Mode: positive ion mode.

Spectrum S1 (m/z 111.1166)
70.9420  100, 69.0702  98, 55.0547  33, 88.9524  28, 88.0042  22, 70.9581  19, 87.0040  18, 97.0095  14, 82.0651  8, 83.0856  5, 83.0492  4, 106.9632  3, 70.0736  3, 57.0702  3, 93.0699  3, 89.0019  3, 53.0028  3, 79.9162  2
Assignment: The ion is C8H15+. A better scan would help confirm this. Much of the strong signal is not assigned to this ion. Retention 2.2 min.

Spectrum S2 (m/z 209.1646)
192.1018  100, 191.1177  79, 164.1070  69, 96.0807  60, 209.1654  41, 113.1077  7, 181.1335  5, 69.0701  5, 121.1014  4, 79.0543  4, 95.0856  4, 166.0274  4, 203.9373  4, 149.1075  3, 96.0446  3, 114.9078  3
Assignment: The ion is C12H21N2O+. This ion alone may not settle the call. Retention 0.9 min.

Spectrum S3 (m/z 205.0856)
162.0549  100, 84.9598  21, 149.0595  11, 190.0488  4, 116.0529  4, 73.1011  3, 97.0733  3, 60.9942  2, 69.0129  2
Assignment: Tentative composition C12H13O3+. May be an in-source fragment. Much of the strong signal is not assigned to this ion. Retention 1.8 min.

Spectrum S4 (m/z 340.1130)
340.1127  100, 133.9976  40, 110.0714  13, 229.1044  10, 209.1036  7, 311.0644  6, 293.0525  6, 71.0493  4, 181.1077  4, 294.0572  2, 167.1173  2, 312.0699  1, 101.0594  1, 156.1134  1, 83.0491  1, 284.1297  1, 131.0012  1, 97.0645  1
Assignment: Fragments with one fitting formula: 110.0714 C5H8N3+, 71.0493 C4H7O+. Retention 0.4 min.

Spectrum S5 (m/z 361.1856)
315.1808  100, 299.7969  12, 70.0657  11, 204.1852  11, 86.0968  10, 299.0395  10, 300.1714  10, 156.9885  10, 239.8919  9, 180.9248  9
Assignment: Losses from the precursor: CH2O2 to 315.1808. Fragments with one fitting formula: 86.0968 C5H12N+, 70.0657 C4H8N+. Retention 2.5 min.

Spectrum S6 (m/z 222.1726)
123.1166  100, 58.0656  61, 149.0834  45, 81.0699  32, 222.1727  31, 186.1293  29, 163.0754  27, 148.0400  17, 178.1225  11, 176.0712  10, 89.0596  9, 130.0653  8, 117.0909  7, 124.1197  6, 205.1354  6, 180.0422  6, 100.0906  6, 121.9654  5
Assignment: Fragments with one fitting formula: 58.0656 C3H8N+. Retention 2.3 min.

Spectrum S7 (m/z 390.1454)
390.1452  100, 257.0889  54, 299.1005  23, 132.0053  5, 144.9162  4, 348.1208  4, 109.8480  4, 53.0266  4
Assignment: Candidate ion formulas, none certain: C17H25N3NaO4S+, score 0.08. Retention 2.0 min.

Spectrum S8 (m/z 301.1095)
201.1272  100 <C14H17O+>, 183.1168  73, 161.0962  72 <C11H13O+>, 219.1376  62 <C14H19O2+>, 135.0804  60 <C9H11O+>, 159.1169  57 <C12H15+>, 177.1271  51 <C12H17O+>, 93.0698  41 <C7H9+>, 131.0854  32 <C10H11+>, 81.0701  31 <C6H9+>, 117.0697  29 <C9H9+>, 111.0803  27 <C7H11O+>, 109.0646  23 <C7H9O+>, 121.0648  22 <C8H9O+>, 105.0700  21 <C8H9+>, 143.0854  21 <C11H11+>, 157.1012  20 <C12H13+>, 155.0853  20 <C12H11+>
Assignment: Tentative composition C14H21O5S+. Confidence 0.57. Retention 3.2 min.

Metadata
Sample origin: Rattus norvegicus
Acquired on: Q Exactive
Preparation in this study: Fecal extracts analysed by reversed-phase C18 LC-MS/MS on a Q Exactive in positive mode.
Setting: chronic disruption of rhythms
Treatment: prebiotic diet
Material: feces
Title: ONR Primary - Rat - fecal
